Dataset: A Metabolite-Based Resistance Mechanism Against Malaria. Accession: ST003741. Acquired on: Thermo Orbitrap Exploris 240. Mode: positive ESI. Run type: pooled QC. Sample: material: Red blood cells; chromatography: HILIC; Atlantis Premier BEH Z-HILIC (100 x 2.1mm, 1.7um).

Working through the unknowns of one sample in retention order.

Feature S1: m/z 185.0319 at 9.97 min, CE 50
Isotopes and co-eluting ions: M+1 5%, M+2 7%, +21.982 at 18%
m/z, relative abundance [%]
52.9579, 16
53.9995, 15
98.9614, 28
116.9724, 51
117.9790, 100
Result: Reads as inorganic or metal-containing ion. A better scan would help confirm this. Estimated probability 0.78.

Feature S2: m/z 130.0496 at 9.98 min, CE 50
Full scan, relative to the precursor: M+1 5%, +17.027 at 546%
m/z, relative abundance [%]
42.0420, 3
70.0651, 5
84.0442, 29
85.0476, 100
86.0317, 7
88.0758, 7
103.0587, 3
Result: Composition C5H8NO3+; not identified further. Some main peaks are unassigned, so the spectrum may be mixed.

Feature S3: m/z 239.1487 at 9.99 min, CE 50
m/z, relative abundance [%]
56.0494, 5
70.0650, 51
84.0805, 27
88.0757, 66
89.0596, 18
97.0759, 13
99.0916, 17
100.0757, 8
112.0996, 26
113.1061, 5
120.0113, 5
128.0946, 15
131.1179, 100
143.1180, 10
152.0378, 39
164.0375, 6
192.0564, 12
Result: Fragments with one fitting formula: 143.1180 C7H15N2O+, 131.1179 C6H15N2O+, 100.0757 C5H10NO+, 99.0916 C5H11N2+, 97.0759 C5H9N2+, 89.0596 C4H9O2+, 88.0757 C4H10NO+, 84.0805 C5H10N+, 70.0650 C4H8N+, 56.0494 C3H6N+. Possible markers: 89.0596 (polyethylene glycol unit), 84.0805 (lysine or pipecolate immonium), 70.0650 (proline immonium). Formula: undetermined. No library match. The spectrum may be mixed.

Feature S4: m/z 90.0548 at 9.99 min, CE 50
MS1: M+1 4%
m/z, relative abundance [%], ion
44.0494, 100, C2H6N+
72.0809, 22, 
90.0550, 11, C3H8NO2+ precursor
Result: Tentatively Alanine, CC(N)C(=O)O (C3H7NO2, [M+H]+). Likely class: Carboxylic acids and derivatives. Estimated probability 0.51.
Candidates for C3H7NO2 [M+H]+, with the chance of each: Alanine, CC(N)C(=O)O, p=51%; Sarcosine, CNCC(=O)O, p=13%; something else, p=36%

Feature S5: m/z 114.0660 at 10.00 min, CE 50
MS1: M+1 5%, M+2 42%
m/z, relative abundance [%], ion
43.0179, 6, C2H3O+
44.0494, 100, C2H6N+
70.0651, 4, 
72.0446, 3, 
72.0807, 16, 
86.0603, 4, 
86.0713, 10, C3H8N3+
94.0634, 4, 
104.9337, 3, 
114.0660, 100, C4H8N3O+ precursor
Result: [M+H]+ of C4H7N3O, probably Creatinine, CN1CC(=O)NC1=N. Likely class: Carboxylic acids and derivatives. Estimated probability 0.87.
Candidates for C4H7N3O [M+H]+, with the chance of each: Creatinine, CN1CC(=O)NC1=N, p=87%; something else, p=13%

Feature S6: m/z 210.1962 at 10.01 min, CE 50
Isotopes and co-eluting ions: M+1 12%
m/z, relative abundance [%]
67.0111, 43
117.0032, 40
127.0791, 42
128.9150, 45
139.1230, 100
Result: Composition C12H24N3+; not identified further. A better scan would help confirm this. Some main peaks are unassigned, so the spectrum may be mixed.

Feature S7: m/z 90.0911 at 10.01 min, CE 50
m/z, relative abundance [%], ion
44.0494, 100, C2H6N+
56.0247, 7, 
72.0809, 50, C4H10N+
90.0912, 35, C4H12NO+ precursor
Result: C4H12NO+; most likely C4H11NO as [M+H]+. No structure assigned. Likely class: Organonitrogen compounds. Estimated probability 0.90. The spectrum may be mixed.
Candidates for C4H11NO [M+H]+, with the chance of each: Dimethylethanolamine, CN(C)CCO, p=43%; 2-(ethylamino)ethanol, CCNCCO, p=6%; something else, p=51%

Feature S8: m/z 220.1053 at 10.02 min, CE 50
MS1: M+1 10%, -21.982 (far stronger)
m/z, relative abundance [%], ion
51.9462, 5, 
117.0424, 10, C5H6N2Na+
133.0372, 55, C5H6N2NaO+
138.1027, 13, C7H12N3+
146.0688, 100, C6H9N3Na+
161.0928, 25, 
176.1159, 6, C8H15N3Na+
220.1060, 15, C9H15N3NaO2+ precursor
Result: Tentatively Hercynine, C[N+](C)(C)C(Cc1cnc[nH]1)C(=O)[O-] (C9H15N3O2, [M+Na]+). Likely class: Carboxylic acids and derivatives. Estimated probability 0.58.
Candidates for C9H15N3O2 [M+Na]+, with the chance of each: Hercynine, C[N+](C)(C)C(Cc1cnc[nH]1)C(=O)[O-], p=58%; something else, p=42%
